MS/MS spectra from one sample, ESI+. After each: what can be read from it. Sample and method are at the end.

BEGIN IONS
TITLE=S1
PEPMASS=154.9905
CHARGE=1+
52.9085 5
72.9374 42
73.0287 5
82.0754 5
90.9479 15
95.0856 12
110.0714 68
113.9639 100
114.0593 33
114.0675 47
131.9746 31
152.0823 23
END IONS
Likely iron adduct ion: FeC4H7N2O+. Observed at 11.6 min.

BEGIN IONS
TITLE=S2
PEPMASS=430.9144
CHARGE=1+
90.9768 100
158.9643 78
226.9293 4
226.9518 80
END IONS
Reads as inorganic or metal-containing ion. Observed at 12.4 min.

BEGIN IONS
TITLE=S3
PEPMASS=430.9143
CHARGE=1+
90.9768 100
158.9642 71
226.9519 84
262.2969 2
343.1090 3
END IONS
Likely salt cluster ion: C6H6O12Na7+. Observed at 12.6 min.

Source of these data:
Mass spectrometer: Q Exactive
Sample metadata: material: Beef; extract: methanol-water 1:1; method: reverse phase C18, positive ESI, Q Exactive
Study: Burger ingredients common human diet
